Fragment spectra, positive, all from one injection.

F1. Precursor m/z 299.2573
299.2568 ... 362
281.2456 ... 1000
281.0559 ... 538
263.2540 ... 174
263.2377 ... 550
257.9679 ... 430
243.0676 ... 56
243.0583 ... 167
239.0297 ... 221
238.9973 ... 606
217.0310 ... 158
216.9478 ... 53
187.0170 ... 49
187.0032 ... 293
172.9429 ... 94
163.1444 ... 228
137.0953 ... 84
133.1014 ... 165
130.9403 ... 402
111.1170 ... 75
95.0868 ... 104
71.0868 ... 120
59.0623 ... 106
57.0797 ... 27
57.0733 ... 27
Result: The ion is C18H35O3+. A better scan would help confirm this. Retention time: 1.1 min.

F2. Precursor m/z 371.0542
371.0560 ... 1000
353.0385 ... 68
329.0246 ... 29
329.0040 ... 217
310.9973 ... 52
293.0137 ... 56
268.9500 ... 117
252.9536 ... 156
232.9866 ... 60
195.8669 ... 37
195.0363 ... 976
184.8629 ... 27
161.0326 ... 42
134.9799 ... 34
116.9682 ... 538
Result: Reads as metal adduct ion. Estimated probability 0.78. Retention time: 1.2 min.

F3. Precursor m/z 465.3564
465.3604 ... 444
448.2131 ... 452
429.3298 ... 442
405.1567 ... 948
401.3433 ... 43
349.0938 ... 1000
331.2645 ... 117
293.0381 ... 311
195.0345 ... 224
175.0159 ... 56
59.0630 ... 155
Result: Tentative composition C28H49O5+. A better scan would help confirm this. Much of the strong signal is not assigned to this ion. Retention time: 0.9 min.

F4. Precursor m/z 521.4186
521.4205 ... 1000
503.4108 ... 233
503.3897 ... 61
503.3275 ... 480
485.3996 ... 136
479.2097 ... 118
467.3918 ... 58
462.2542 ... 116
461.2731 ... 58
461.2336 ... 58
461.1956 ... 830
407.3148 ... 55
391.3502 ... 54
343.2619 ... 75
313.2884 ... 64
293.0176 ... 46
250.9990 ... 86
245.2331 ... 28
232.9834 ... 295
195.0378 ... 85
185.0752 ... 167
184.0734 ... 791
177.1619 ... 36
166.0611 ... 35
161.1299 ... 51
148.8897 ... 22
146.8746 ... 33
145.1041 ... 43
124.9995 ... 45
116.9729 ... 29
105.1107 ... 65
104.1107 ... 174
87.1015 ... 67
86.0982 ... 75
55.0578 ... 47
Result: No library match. No confident formula. Precursor loses H2O to 503.4108, 2 H2O to 485.3996. Retention time: 1.5 min.

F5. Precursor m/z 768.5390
768.5356 ... 193 C42H70N7O6+ precursor
751.5088 ... 88
393.2862 ... 586 C21H37N4O3+
376.2598 ... 1000 C21H34N3O3+
Result: Tentative composition C42H70N7O6+. This ion alone may not settle the call. Estimated probability 0.62. Retention time: 0.8 min.

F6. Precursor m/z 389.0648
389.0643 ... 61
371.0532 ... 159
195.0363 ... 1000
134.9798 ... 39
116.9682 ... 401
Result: Possibly a dimer of the ion at 195.0363. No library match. No confident formula. Retention time: 1.0 min.

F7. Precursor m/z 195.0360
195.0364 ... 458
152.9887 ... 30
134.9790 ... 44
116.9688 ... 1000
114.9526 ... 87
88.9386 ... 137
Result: Reads as inorganic or metal-containing ion. Estimated probability 0.80. Retention time: 1.1 min.

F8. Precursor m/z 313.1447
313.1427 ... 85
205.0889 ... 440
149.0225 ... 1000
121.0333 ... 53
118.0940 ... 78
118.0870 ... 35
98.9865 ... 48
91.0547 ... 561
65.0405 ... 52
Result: The ion is C19H21O4+. A better scan would help confirm this. Retention time: 1.1 min.

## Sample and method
Source: Homo sapiens
Method: QTOF positive mode
Material: plasma
Dataset: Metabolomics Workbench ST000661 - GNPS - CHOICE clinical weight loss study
